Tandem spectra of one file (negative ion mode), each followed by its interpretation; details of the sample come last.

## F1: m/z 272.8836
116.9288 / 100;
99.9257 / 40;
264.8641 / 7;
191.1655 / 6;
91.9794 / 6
Likely inorganic or metal-containing ion. Retention time: 14.5 min. Collision energy 77.

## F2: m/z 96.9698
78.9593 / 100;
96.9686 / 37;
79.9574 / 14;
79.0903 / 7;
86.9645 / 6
Mass differences fit H2O to 78.9593. Tentative composition CH2ClO3-. A better scan would help confirm this. Retention time: 14.5 min. Collision energy 77.
Ranked candidates for CH3ClO3 [M-H]-: chloromethanetriol, OC(O)(O)Cl, p=0.23 | none of these, p=0.77

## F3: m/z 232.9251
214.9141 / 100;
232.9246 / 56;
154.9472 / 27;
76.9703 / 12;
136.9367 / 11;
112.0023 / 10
Likely inorganic or metal-containing ion. Retention time: 14.5 min. Collision energy 77.

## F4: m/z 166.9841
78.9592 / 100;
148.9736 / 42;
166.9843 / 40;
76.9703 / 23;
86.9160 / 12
Mass differences fit H2O to 148.9736. The ion is C4H7O3S2-. A better scan would help confirm this. Much of the strong signal is not assigned to this ion. The spectrum may be mixed. Retention time: 14.5 min. Collision energy 77.

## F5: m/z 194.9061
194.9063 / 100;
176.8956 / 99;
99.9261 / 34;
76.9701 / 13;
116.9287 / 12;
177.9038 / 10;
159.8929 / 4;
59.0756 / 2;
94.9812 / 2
Likely inorganic or metal-containing ion. Retention time: 14.5 min. Collision energy 77.

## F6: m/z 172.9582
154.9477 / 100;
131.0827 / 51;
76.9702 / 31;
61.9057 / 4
Mass differences fit H2O to 154.9477. The ion is C2H5O5S2-. A better scan would help confirm this. Retention time: 14.5 min. Collision energy 77.

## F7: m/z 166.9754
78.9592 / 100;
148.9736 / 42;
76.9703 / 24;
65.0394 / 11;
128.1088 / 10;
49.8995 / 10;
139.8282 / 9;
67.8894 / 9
Likely formula C3H5O6P ([M-H]-, ion C3H4O6P-). A better scan would help confirm this. Retention time: 14.5 min. Collision energy 77.
Ranked candidates for C3H5O6P [M-H]-: Phosphoenolpyruvate, C=C(OP(=O)(O)O)C(=O)O, p=0.27 | Phosphonopyruvate, O=C(O)C(=O)CP(=O)(O)O, p=0.03 | none of these, p=0.70

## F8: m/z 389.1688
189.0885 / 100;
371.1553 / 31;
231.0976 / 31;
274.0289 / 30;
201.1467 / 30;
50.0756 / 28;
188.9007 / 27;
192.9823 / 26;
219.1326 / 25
Tentative composition C15H25N4O8-. A better scan would help confirm this. Retention time: 14.5 min. Collision energy 77.

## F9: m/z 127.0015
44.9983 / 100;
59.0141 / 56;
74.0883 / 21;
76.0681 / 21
Likely salt cluster ion: C3H4O4Na-. A better scan would help confirm this. Retention time: 14.5 min. Collision energy 77.

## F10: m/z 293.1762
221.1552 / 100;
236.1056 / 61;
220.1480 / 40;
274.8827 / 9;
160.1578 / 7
Formula candidates: C17H25O4- (81% of fragment height). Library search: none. Retention time: 14.5 min. Collision energy 77.

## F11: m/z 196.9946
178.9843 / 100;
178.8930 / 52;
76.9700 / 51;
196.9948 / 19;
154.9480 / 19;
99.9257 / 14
Likely inorganic or metal-containing ion. Retention time: 14.5 min. Collision energy 77.

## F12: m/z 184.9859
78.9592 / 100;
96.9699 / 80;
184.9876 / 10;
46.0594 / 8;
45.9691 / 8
Tentatively 2-phosphoglyceric acid, O=C(O)C(CO)OP(=O)(O)O or a related isomer (C3H7O7P, [M-H]-). Retention time: 14.5 min. Collision energy 77.
Ranked candidates for C3H7O7P [M-H]-: 2-phosphoglyceric acid, O=C(O)C(CO)OP(=O)(O)O, p=0.41 | 3-phosphoglyceric acid, O=C(O)C(O)COP(=O)(O)O, p=0.29 | (1,2-dihydroxy-3-oxopropyl) dihydrogen phosphate, O=CC(O)C(O)OP(=O)(O)O, p=0.03 | none of these, p=0.27

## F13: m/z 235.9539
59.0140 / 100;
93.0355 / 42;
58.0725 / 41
Likely inorganic or metal-containing ion. A better scan would help confirm this. Retention time: 14.6 min. Collision energy 77.

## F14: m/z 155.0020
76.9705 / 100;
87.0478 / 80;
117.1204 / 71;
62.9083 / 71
Tentative composition C3H7O5S-. Retention time: 14.6 min. Collision energy 77.

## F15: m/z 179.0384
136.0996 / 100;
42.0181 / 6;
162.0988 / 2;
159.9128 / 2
Tentative composition C6H11O4S-. This ion alone may not settle the call. Much of the strong signal is not assigned to this ion. The spectrum may be mixed. Retention time: 14.6 min. Collision energy 77.

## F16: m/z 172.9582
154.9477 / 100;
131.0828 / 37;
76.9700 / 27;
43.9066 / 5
Mass differences fit H2O to 154.9477. The ion is C2H5O5S2-. A better scan would help confirm this. Retention time: 14.6 min. Collision energy 77.

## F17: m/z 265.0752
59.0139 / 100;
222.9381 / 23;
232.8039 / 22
Tentative composition C10H17O6S-. A better scan would help confirm this. Retention time: 14.6 min. Collision energy 77.

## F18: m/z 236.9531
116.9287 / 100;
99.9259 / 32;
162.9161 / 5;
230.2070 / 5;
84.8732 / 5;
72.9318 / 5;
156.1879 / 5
Likely inorganic or metal-containing ion. A better scan would help confirm this. Retention time: 14.6 min. Collision energy 77.

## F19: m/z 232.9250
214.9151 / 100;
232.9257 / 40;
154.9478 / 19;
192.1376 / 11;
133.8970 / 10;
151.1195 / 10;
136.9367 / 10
Likely inorganic or metal-containing ion. Retention time: 14.6 min. Collision energy 77.

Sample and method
Organism: Escherichia coli
Acquired on: Thermo Orbitrap Exploris 240
Material: bacterial cell pellet
Strain: clinical isolate
Dose: 4x MIC
Time: 4 h
Dataset: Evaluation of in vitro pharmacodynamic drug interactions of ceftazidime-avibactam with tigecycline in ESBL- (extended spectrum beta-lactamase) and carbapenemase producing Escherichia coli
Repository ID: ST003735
